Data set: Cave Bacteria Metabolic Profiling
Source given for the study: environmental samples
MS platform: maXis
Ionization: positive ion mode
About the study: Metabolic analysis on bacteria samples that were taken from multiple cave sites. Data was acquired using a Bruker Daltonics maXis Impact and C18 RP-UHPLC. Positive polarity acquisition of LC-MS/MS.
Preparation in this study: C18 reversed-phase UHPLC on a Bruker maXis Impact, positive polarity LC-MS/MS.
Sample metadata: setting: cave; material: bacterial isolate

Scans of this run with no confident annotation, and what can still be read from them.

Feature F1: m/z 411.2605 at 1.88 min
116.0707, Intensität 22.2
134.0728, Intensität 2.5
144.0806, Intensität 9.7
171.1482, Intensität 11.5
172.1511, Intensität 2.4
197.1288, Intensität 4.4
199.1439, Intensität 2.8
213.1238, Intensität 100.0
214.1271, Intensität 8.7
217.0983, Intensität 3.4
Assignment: Likely CC(C)C(N)C(=O)NC(C(=O)N1CCCC1C(=O)N1CCCC1C(=O)O)C(C)C or a close isomer (C20H34N4O5, [M+H]+). Class: Polypeptides. Confidence 0.75.
Fragment ions: 213.1238 C10H17N2O3+ (loss of C10H18N2O2); 197.1288 C10H17N2O2+; 171.1482 C9H19N2O+; 144.0806 C10H10N+; 116.0707 C5H10NO2+
Ranked candidates for C20H34N4O5 [M+H]+: 0.75 CC(C)C(N)C(=O)NC(C(=O)N1CCCC1C(=O)N1CCCC1C(=O)O)C(C)C; 0.25 none of these

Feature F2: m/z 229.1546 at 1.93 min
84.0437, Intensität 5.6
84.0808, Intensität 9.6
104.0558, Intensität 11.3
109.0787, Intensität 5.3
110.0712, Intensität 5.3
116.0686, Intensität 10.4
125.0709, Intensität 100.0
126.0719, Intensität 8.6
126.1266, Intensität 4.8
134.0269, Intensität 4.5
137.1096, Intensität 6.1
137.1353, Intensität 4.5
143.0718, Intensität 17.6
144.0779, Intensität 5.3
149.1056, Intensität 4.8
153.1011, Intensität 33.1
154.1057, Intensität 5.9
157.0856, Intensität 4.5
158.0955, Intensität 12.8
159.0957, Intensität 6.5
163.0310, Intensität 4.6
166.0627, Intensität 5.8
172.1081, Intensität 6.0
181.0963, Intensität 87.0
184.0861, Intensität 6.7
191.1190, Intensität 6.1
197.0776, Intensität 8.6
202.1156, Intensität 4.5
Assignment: Ion formula probably C11H21N2O3+. Confidence 0.78.
Fragment ions: 181.0963 C9H13N2O2+ (loss of C2H8O); 158.0955 C11H12N+ (loss of H9NO3); 157.0856 C8H13O3+ (loss of C3H8N2); 153.1011 C8H13N2O+ (loss of C3H8O2); 149.1056 C9H13N2+ (loss of C2H8O3); 143.0718 C7H11O3+ (loss of C4H10N2); 126.1266 C8H16N+ (loss of C3H5NO3); 125.0709 C6H9N2O+ (loss of C5H12O2); 84.0808 C5H10N+ (loss of C6H11NO3); 84.0437 C4H6NO+ (loss of C7H15NO2)

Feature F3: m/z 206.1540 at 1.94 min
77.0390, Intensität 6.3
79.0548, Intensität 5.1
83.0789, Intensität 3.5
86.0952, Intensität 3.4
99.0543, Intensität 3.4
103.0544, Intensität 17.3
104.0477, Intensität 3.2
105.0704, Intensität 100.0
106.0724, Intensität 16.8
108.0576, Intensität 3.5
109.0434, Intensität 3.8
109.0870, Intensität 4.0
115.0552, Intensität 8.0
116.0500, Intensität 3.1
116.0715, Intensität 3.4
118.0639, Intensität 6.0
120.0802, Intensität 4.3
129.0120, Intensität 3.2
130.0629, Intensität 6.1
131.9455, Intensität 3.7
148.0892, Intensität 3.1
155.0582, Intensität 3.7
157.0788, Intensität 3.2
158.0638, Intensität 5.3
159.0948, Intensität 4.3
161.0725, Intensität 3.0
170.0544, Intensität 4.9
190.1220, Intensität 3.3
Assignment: Ion formula probably C13H20NO+. Confidence 0.83.
Fragment ions: 120.0802 C8H10N+ (loss of C5H10O); 118.0639 C8H8N+ (loss of C5H12O); 105.0704 C8H9+ (loss of C5H11NO); 103.0544 C8H7+ (loss of C5H13NO); 79.0548 C6H7+ (loss of C7H13NO); 77.0390 C6H5+ (loss of C7H15NO)

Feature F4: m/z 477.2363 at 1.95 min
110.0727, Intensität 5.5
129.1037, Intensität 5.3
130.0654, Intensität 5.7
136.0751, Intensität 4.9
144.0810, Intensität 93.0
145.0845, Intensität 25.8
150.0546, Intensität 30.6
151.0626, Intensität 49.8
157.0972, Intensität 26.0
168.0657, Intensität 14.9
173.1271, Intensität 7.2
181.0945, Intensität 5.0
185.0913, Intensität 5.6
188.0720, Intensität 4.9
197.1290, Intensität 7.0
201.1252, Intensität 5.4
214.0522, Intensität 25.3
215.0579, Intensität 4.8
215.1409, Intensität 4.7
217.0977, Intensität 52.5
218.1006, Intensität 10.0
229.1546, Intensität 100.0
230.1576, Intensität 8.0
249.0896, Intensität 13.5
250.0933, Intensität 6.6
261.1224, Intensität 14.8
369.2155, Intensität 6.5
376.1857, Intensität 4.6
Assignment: Ion C20H37N4O7S+, likely [M+H]+ of C20H36N4O7S; structure open. Class: Polypeptides. This scan alone may not settle the call. Confidence 0.86.
Fragment ions: 229.1546 C11H21N2O3+; 217.0977 C12H13N2O2+; 197.1290 C10H17N2O2+; 185.0913 C8H13N2O3+; 173.1271 C8H17N2O2+; 168.0657 C8H10NO3+; 157.0972 C7H13N2O2+; 150.0546 C8H8NO2+; 144.0810 C10H10N+; 136.0751 C8H10NO+; 130.0654 C9H8N+; 129.1037 C6H13N2O+
Ranked candidates for C20H36N4O7S [M+H]+: 0.07 CCC(C)C(NC(=O)C1CCCN1C(=O)C(CCS(C)=O)NC(=O)C(N)C(C)O)C(=O)O (in silico); 0.03 CC(C)CC(NC(=O)C1CCCN1C(=O)C(CCS(C)=O)NC(=O)C(N)C(C)O)C(=O)O (in silico); 0.90 none of these

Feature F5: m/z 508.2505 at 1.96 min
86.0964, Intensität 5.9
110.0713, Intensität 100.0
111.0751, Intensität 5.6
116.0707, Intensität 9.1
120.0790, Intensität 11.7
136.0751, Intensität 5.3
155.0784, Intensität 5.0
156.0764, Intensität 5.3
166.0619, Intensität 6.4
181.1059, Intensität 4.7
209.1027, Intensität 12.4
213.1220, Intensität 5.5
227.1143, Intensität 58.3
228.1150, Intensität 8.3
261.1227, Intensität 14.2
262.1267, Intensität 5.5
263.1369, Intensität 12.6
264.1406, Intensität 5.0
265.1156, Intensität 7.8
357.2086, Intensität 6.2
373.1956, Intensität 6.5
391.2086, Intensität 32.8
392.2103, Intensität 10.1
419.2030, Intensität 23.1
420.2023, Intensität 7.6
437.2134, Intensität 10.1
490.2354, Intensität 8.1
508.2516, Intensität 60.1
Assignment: Ion C22H34N7O7+, likely [M+H]+ of C22H33N7O7; structure open. This scan alone may not settle the call. Confidence 0.82.
Fragment ions: 508.2516 precursor; 490.2354 C22H32N7O6+ (loss of H2O); 437.2134 C19H29N6O6+ (loss of C3H5NO); 420.2023 C18H26N7O5+ (loss of C4H8O2); 419.2030 C19H27N6O5+ (loss of C3H7NO2); 391.2086 C18H27N6O4+ (loss of C4H7NO3); 261.1227 C14H17N2O3+; 166.0619 C7H8N3O2+; 156.0764 C6H10N3O2+; 136.0751 C8H10NO+; 120.0790 C8H10N+; 116.0707 C5H10NO2+; 110.0713 C5H8N3+; 86.0964 C5H12N+

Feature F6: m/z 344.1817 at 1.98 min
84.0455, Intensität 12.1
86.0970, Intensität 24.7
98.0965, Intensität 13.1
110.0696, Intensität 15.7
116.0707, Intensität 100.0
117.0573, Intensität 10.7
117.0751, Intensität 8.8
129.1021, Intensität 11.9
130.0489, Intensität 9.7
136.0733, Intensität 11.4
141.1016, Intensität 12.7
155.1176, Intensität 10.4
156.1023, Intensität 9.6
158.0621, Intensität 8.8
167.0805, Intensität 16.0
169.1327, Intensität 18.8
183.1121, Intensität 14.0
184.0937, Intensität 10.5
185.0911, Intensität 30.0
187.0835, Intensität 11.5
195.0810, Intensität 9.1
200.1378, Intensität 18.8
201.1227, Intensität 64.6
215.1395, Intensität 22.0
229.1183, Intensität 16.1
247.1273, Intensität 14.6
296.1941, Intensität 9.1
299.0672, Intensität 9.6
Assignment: Ion formula probably C15H26N3O6+. Confidence 0.61.
Fragment ions: 247.1273 C10H19N2O5+ (loss of C5H7NO); 229.1183 C10H17N2O4+ (loss of C5H9NO2); 215.1395 C10H19N2O3+ (loss of C5H7NO3); 201.1227 C9H17N2O3+ (loss of C6H9NO3); 200.1378 C9H18N3O2+ (loss of C6H8O4); 195.0810 C14H11O+ (loss of CH15N3O5); 185.0911 C8H13N2O3+ (loss of C7H13NO3); 184.0937 C4H14N3O5+ (loss of C11H12O); 183.1121 C9H15N2O2+ (loss of C6H11NO4); 169.1327 C9H17N2O+ (loss of C6H9NO5); 167.0805 C8H11N2O2+ (loss of C7H15NO4); 156.1023 C8H14NO2+ (loss of C7H12N2O4); 155.1176 C8H15N2O+ (loss of C7H11NO5); 141.1016 C7H13N2O+; 130.0489 C5H8NO3+; 129.1021 C6H13N2O+; 116.0707 C5H10NO2+; 110.0696 C5H8N3+; 98.0965 C6H12N+; 86.0970 C5H12N+; 84.0455 C4H6NO+
Ranked candidates for C15H25N3O6 [M+H]+: 0.14 Leu-Asp-Pro, CC(C)CC(N)C(=O)NC(CC(=O)O)C(=O)N1CCCC1C(=O)O; 0.11 Asp-Ile-Pro, CCC(C)C(NC(=O)C(N)CC(=O)O)C(=O)N1CCCC1C(=O)O; 0.09 Glu-Val-Pro, CC(C)C(NC(=O)C(N)CCC(=O)O)C(=O)N1CCCC1C(=O)O; 0.09 Asp-Leu-Pro, CC(C)CC(NC(=O)C(N)CC(=O)O)C(=O)N1CCCC1C(=O)O; 0.57 none of these

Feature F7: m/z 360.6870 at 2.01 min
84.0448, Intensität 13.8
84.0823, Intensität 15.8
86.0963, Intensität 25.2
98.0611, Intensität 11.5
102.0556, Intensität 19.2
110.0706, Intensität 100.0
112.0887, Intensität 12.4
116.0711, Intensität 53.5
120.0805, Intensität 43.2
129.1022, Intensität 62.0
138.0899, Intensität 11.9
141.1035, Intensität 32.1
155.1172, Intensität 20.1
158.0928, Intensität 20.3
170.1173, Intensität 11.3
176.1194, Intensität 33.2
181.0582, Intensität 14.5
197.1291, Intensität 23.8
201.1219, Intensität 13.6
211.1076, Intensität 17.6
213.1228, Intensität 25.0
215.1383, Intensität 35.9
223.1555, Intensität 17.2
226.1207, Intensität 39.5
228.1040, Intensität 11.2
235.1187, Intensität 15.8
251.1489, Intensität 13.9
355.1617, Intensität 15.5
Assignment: Small ions: 116.0711 C5H10NO2+, 102.0556 C4H8NO2+, 86.0963 C5H12N+, 84.0823 C5H10N+. No confident formula. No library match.

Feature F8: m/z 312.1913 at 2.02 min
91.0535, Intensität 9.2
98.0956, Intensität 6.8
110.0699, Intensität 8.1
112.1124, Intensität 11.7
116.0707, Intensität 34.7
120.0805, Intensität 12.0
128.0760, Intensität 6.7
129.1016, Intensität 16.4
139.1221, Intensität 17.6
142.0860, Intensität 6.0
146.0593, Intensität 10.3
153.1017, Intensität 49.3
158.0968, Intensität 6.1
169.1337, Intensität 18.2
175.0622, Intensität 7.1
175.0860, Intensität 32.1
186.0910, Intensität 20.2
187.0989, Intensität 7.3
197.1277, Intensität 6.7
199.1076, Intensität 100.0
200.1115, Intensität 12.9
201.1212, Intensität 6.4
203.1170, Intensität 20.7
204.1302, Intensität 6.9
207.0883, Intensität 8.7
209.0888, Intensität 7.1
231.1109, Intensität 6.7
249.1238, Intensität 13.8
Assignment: Tentatively Val-pro-pro, CC(C)C(N)C(=O)N1CCCC1C(=O)N1CCCC1C(=O)O or a related isomer (C15H25N3O4, [M+H]+). This scan alone may not settle the call. Confidence 0.64.
Fragment ions: 249.1238 C13H17N2O3+ (loss of C2H9NO); 231.1109 C13H15N2O2+ (loss of C2H11NO2); 203.1170 C12H15N2O+ (loss of C3H11NO3); 201.1212 C9H17N2O3+ (loss of C6H9NO); 199.1076 C9H15N2O3+ (loss of C6H11NO); 197.1277 C10H17N2O2+ (loss of C5H9NO2); 186.0910 C12H12NO+ (loss of C3H14N2O3); 169.1337 C9H17N2O+ (loss of C6H9NO3); 158.0968 C11H12N+ (loss of C4H14N2O4); 153.1017 C8H13N2O+ (loss of C7H13NO3); 146.0593 C9H8NO+ (loss of C6H18N2O3); 142.0860 C7H12NO2+ (loss of C8H14N2O2); 139.1221 C8H15N2+ (loss of C7H11NO4); 129.1016 C6H13N2O+ (loss of C9H13NO3); 120.0805 C8H10N+ (loss of C7H16N2O4); 116.0707 C5H10NO2+ (loss of C10H16N2O2); 112.1124 C7H14N+; 110.0699 C5H8N3+; 98.0956 C6H12N+; 91.0535 C7H7+
Ranked candidates for C15H25N3O4 [M+H]+: 0.35 Val-pro-pro, CC(C)C(N)C(=O)N1CCCC1C(=O)N1CCCC1C(=O)O; 0.65 none of these

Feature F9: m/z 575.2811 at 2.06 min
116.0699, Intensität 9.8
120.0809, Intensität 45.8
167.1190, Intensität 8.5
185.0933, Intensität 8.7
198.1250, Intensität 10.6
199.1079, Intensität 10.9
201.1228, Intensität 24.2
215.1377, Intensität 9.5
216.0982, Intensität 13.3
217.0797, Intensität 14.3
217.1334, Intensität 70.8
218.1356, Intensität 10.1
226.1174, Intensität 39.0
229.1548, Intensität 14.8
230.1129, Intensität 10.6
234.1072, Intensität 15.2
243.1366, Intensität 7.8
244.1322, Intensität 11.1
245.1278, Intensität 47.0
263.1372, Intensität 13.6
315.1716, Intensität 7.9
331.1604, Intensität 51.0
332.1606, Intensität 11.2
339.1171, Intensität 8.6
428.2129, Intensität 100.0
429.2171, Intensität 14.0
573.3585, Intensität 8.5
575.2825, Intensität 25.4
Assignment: Likely NC(=O)CCC(NC(=O)C1CCCN1C(=O)C1CCCN1C(=O)C(N)Cc1ccccc1)C(=O)NC(CO)C(=O)O or a close isomer (C27H38N6O8, [M+H]+). Class: Polypeptides. Confidence 0.73.
Fragment ions: 575.2825 precursor; 245.1278 C14H17N2O2+; 244.1322 C15H18NO2+; 234.1072 C8H16N3O5+; 230.1129 C9H16N3O4+; 229.1548 C11H21N2O3+; 226.1174 C10H16N3O3+; 217.1334 C13H17N2O+; 216.0982 C8H14N3O4+; 201.1228 C9H17N2O3+; 199.1079 C9H15N2O3+; 198.1250 C9H16N3O2+; 185.0933 C8H13N2O3+; 167.1190 C9H15N2O+; 120.0809 C8H10N+; 116.0699 C5H10NO2+
Ranked candidates for C27H38N6O8 [M+H]+: 0.73 NC(=O)CCC(NC(=O)C1CCCN1C(=O)C1CCCN1C(=O)C(N)Cc1ccccc1)C(=O)NC(CO)C(=O)O; 0.27 none of these

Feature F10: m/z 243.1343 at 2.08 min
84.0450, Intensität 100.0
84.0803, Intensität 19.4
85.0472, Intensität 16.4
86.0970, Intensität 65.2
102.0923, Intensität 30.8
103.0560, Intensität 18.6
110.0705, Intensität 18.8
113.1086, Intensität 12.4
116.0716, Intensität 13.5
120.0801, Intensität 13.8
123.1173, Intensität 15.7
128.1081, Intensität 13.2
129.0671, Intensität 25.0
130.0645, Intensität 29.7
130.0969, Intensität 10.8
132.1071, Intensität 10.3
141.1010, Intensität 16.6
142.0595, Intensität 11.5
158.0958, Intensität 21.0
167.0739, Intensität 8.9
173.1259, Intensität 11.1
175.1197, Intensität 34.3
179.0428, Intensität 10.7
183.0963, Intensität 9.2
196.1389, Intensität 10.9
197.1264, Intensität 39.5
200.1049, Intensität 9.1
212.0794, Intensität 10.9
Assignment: Ion formula probably C11H19N2O4+. Class: Carboxylic acids and derivatives. Confidence 0.80.
Fragment ions: 197.1264 C10H17N2O2+ (loss of CH2O2); 141.1010 C7H13N2O+ (loss of C4H6O3); 130.0645 C9H8N+ (loss of C2H11NO4); 129.0671 C5H9N2O2+ (loss of C6H10O2); 128.1081 C7H14NO+ (loss of C4H5NO3); 123.1173 C9H15+ (loss of C2H4N2O4); 120.0801 C8H10N+ (loss of C3H9NO4); 116.0716 C5H10NO2+ (loss of C6H9NO2); 113.1086 C6H13N2+ (loss of C5H6O4); 103.0560 C8H7+ (loss of C3H12N2O4); 102.0923 C5H12NO+ (loss of C6H7NO3); 86.0970 C5H12N+ (loss of C6H7NO4); 84.0803 C5H10N+ (loss of C6H9NO4); 84.0450 C4H6NO+ (loss of C7H13NO3)
Ranked candidates for C11H18N2O4 [M+H]+: 0.15 Pyroglutamylleucine, CC(C)CC(NC(=O)C1CCC(=O)N1)C(=O)O; 0.03 PyroglutamylIsoleucine, CCC(C)C(NC(=O)C1CCC(=O)N1)C(=O)O; 0.82 none of these

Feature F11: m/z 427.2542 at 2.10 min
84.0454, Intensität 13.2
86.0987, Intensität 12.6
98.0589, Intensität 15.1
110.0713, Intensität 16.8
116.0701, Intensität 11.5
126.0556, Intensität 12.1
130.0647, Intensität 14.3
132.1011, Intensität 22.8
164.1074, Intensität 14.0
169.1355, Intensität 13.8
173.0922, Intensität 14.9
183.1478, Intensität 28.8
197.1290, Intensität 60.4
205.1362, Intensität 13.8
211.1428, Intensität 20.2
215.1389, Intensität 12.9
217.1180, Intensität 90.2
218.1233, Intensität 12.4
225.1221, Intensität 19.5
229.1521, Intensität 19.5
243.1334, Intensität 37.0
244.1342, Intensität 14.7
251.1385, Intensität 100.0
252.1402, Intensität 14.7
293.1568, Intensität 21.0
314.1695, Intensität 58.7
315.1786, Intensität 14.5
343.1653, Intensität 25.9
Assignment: Ion C20H35N4O6+, likely [M+H]+ of C20H34N4O6; structure open. This scan alone may not settle the call. Confidence 0.88.
Fragment ions: 343.1653 C14H23N4O6+ (loss of C6H12); 314.1695 C14H24N3O5+ (loss of C6H11NO); 251.1385 C13H19N2O3+ (loss of C7H16N2O3); 243.1334 C11H19N2O4+ (loss of C9H16N2O2); 229.1521 C11H21N2O3+ (loss of C9H14N2O3); 217.1180 C9H17N2O4+; 215.1389 C10H19N2O3+; 211.1428 C11H19N2O2+; 197.1290 C10H17N2O2+; 183.1478 C10H19N2O+; 173.0922 C7H13N2O3+; 169.1355 C9H17N2O+; 164.1074 C10H14NO+; 132.1011 C6H14NO2+; 130.0647 C9H8N+; 126.0556 C6H8NO2+; 116.0701 C5H10NO2+; 110.0713 C5H8N3+; 98.0589 C5H8NO+; 84.0454 C4H6NO+

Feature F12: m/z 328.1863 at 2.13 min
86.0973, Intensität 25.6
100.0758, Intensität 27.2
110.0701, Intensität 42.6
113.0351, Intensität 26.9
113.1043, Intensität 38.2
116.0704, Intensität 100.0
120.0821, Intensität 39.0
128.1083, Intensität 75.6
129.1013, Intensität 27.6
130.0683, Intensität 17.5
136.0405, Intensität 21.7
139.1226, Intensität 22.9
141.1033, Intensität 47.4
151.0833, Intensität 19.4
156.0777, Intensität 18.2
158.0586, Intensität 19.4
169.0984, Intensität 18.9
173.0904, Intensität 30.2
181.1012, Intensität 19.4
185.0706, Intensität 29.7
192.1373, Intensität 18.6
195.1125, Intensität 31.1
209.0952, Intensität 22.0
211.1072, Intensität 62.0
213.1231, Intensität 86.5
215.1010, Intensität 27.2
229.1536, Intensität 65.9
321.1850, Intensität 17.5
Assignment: Ion formula probably C15H26N3O5+. Another ion of the same compound would help confirm this. Confidence 0.53.
Fragment ions: 229.1536 C11H21N2O3+ (loss of C4H5NO2); 215.1010 C9H15N2O4+ (loss of C6H11NO); 213.1231 C10H17N2O3+ (loss of C5H9NO2); 211.1072 C10H15N2O3+ (loss of C5H11NO2); 195.1125 C10H15N2O2+ (loss of C5H11NO3); 192.1373 C12H18NO+ (loss of C3H8N2O4); 181.1012 C14H13+ (loss of CH13N3O5); 173.0904 C7H13N2O3+ (loss of C8H13NO2); 169.0984 C8H13N2O2+ (loss of C7H13NO3); 158.0586 C10H8NO+ (loss of C5H18N2O4); 156.0777 C6H10N3O2+ (loss of C9H16O3); 141.1033 C7H13N2O+ (loss of C8H13NO4); 139.1226 C8H15N2+ (loss of C7H11NO5); 136.0405 C7H6NO2+ (loss of C8H20N2O3); 129.1013 C6H13N2O+ (loss of C9H13NO4); 128.1083 C7H14NO+; 120.0821 C8H10N+; 116.0704 C5H10NO2+; 113.0351 C4H5N2O2+; 110.0701 C5H8N3+; 100.0758 C5H10NO+; 86.0973 C5H12N+

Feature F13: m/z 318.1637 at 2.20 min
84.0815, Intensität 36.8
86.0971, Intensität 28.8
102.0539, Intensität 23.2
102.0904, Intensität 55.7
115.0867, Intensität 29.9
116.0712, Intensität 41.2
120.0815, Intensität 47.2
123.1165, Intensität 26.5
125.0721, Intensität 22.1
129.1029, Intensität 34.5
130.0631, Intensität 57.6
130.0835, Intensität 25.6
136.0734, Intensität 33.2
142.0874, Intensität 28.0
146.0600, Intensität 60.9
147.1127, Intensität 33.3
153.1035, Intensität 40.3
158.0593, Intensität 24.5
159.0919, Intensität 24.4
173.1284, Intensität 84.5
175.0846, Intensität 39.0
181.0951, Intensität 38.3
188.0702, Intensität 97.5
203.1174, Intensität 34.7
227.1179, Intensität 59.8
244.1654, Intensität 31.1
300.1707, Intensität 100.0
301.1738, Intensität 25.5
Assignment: Ion formula probably C13H24N3O6+. This scan alone may not settle the call. Confidence 0.62.
Fragment ions: 244.1654 C11H22N3O3+ (loss of C2H2O3); 203.1174 C12H15N2O+ (loss of CH9NO5); 188.0702 C11H10NO2+ (loss of C2H14N2O4); 173.1284 C8H17N2O2+ (loss of C5H7NO4); 159.0919 C10H11N2+ (loss of C3H13NO6); 158.0593 C10H8NO+ (loss of C3H16N2O5); 153.1035 C8H13N2O+ (loss of C5H11NO5); 147.1127 C6H15N2O2+ (loss of C7H9NO4); 146.0600 C9H8NO+ (loss of C4H16N2O5); 142.0874 C7H12NO2+ (loss of C6H12N2O4); 129.1029 C6H13N2O+ (loss of C7H11NO5); 125.0721 C6H9N2O+ (loss of C7H15NO5); 123.1165 C9H15+ (loss of C4H9N3O6); 120.0815 C8H10N+ (loss of C5H14N2O6); 116.0712 C5H10NO2+; 115.0867 C5H11N2O+; 102.0904 C5H12NO+; 102.0539 C4H8NO2+; 86.0971 C5H12N+; 84.0815 C5H10N+

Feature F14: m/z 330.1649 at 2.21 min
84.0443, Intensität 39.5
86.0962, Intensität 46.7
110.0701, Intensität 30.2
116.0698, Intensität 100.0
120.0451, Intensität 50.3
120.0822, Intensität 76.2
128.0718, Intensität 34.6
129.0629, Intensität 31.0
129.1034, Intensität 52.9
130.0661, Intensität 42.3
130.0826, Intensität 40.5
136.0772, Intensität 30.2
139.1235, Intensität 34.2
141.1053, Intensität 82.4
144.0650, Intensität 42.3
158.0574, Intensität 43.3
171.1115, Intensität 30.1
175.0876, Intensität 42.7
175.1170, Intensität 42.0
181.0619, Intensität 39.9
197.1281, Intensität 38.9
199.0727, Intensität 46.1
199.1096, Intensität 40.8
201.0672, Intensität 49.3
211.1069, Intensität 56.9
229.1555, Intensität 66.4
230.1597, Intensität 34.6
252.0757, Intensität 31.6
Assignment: Small ions: 139.1235 C8H15N2+, 116.0698 C5H10NO2+, 86.0962 C5H12N+. No confident formula. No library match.

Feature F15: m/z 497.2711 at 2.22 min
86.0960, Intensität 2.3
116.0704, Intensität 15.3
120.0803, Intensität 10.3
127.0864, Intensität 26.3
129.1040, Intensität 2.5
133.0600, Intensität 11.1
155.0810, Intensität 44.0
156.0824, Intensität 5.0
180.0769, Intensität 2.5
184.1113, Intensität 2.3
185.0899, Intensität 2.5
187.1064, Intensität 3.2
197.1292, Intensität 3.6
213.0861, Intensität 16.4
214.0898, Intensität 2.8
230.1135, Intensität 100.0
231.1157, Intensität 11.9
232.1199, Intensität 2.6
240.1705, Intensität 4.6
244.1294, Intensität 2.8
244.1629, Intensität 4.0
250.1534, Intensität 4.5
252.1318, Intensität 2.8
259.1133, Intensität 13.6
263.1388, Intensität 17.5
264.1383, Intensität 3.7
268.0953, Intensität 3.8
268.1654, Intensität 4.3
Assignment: Tentatively CCC(C)C(NC(=O)C1CCCN1C(=O)CN)C(=O)N1CCCC1C(=O)NC(CC(N)=O)C(=O)O or a related isomer (C22H36N6O7, [M+H]+). Class: Polypeptides. Confidence 0.52.
Fragment ions: 268.1654 C13H22N3O3+; 263.1388 C14H19N2O3+; 244.1629 C11H22N3O3+; 240.1705 C12H22N3O2+; 230.1135 C9H16N3O4+; 155.0810 C7H11N2O2+; 133.0600 C4H9N2O3+; 127.0864 C6H11N2O+; 120.0803 C8H10N+; 116.0704 C5H10NO2+
Ranked candidates for C22H36N6O7 [M+H]+: 0.30 CCC(C)C(NC(=O)C1CCCN1C(=O)CN)C(=O)N1CCCC1C(=O)NC(CC(N)=O)C(=O)O; 0.10 CC(C)CC(NC(=O)C1CCCN1C(=O)CN)C(=O)N1CCCC1C(=O)NC(CC(N)=O)C(=O)O (in silico); 0.60 none of these

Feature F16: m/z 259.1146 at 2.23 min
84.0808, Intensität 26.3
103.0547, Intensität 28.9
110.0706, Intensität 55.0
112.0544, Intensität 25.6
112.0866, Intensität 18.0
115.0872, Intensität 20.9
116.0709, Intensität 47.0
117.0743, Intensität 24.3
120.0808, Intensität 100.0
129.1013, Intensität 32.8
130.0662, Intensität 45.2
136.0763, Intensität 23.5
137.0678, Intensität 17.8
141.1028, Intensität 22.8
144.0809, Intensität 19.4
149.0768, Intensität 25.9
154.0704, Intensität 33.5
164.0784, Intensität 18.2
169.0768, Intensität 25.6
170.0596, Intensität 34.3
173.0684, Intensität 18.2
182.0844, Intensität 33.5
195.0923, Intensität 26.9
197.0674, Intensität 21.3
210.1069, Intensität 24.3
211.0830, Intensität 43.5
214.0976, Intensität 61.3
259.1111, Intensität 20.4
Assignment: Small ions: 116.0709 C5H10NO2+, 115.0872 C5H11N2O+, 84.0808 C5H10N+. No confident formula. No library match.

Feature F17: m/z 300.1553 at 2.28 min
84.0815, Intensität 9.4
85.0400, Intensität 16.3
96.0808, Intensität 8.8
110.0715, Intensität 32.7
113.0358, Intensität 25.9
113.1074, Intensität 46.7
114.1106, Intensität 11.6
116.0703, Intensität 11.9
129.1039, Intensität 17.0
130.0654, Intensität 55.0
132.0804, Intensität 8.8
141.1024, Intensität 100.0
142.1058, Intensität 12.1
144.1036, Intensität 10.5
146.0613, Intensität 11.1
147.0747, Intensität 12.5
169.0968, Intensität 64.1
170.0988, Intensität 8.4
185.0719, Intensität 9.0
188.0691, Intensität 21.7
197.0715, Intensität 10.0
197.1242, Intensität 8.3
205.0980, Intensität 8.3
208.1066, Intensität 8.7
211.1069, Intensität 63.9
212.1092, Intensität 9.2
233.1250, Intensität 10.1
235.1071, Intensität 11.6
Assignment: Ion formula probably C13H22N3O5+. Class: Carboxylic acids and derivatives. This scan alone may not settle the call. Confidence 0.71.
Fragment ions: 235.1071 C12H15N2O3+ (loss of CH7NO2); 211.1069 C10H15N2O3+ (loss of C3H7NO2); 208.1066 C10H14N3O2+ (loss of C3H8O3); 205.0980 C11H13N2O2+ (loss of C2H9NO3); 197.0715 C12H9N2O+ (loss of CH13NO4); 188.0691 C11H10NO2+ (loss of C2H12N2O3); 185.0719 C11H9N2O+ (loss of C2H13NO4); 169.0968 C8H13N2O2+ (loss of C5H9NO3); 147.0747 C5H11N2O3+ (loss of C8H11NO2); 146.0613 C9H8NO+ (loss of C4H14N2O4); 144.1036 C7H14NO2+ (loss of C6H8N2O3); 141.1024 C7H13N2O+ (loss of C6H9NO4); 132.0804 C9H10N+ (loss of C4H12N2O5); 130.0654 C9H8N+ (loss of C4H14N2O5); 129.1039 C6H13N2O+ (loss of C7H9NO4); 116.0703 C5H10NO2+ (loss of C8H12N2O3); 113.1074 C6H13N2+ (loss of C7H9NO5); 113.0358 C4H5N2O2+ (loss of C9H17NO3); 110.0715 C5H8N3+ (loss of C8H14O5); 96.0808 C6H10N+; 85.0400 C3H5N2O+; 84.0815 C5H10N+

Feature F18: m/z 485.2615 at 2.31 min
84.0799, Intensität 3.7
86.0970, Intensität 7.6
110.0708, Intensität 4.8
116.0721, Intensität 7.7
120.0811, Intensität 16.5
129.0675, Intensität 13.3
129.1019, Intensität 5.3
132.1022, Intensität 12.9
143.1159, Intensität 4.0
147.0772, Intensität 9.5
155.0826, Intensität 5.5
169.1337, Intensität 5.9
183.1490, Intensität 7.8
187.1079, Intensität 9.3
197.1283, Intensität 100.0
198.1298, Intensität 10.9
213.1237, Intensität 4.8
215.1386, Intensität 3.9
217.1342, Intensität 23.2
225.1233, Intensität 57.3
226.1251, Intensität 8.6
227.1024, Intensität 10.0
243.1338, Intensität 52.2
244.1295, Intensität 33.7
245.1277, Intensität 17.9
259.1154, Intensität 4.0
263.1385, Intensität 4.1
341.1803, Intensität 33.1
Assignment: Ion formula probably C22H37N4O8+. Confidence 0.63.
Fragment ions: 341.1803 C15H25N4O5+ (loss of C7H12O3); 263.1385 C14H19N2O3+; 245.1277 C14H17N2O2+; 244.1295 C10H18N3O4+; 243.1338 C11H19N2O4+; 227.1024 C10H15N2O4+; 225.1233 C11H17N2O3+; 217.1342 C13H17N2O+; 213.1237 C10H17N2O3+; 197.1283 C10H17N2O2+; 187.1079 C8H15N2O3+; 183.1490 C10H19N2O+; 169.1337 C9H17N2O+; 155.0826 C7H11N2O2+; 147.0772 C5H11N2O3+; 132.1022 C6H14NO2+; 129.1019 C6H13N2O+; 129.0675 C5H9N2O2+; 120.0811 C8H10N+; 116.0721 C5H10NO2+; 110.0708 C5H8N3+; 86.0970 C5H12N+

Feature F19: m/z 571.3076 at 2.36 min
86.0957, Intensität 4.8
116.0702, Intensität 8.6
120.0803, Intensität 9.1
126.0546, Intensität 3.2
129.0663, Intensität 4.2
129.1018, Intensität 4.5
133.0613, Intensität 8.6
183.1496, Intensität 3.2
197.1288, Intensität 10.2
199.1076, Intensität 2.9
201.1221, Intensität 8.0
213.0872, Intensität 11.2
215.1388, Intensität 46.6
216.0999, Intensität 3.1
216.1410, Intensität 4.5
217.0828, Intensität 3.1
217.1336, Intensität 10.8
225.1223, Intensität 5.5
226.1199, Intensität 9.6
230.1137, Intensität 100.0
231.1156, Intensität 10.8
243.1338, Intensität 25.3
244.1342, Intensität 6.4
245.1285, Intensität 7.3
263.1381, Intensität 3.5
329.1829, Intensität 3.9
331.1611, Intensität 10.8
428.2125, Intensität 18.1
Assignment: Ion formula probably C25H43N6O9+. Confidence 0.57.
Fragment ions: 428.2125 C18H30N5O7+ (loss of C7H13NO2); 245.1285 C14H17N2O2+; 230.1137 C9H16N3O4+; 226.1199 C10H16N3O3+; 225.1223 C11H17N2O3+; 217.1336 C13H17N2O+; 215.1388 C10H19N2O3+; 197.1288 C10H17N2O2+; 133.0613 C4H9N2O3+; 129.1018 C6H13N2O+; 129.0663 C5H9N2O2+; 120.0803 C8H10N+; 116.0702 C5H10NO2+; 86.0957 C5H12N+
Ranked candidates for C25H42N6O9 [M+H]+: 0.29 CCC(C)C(NC(=O)C(N)CCC(=O)O)C(=O)NC(C(=O)N1CCCC1C(=O)NC(CC(N)=O)C(=O)O)C(C)C; 0.71 none of these
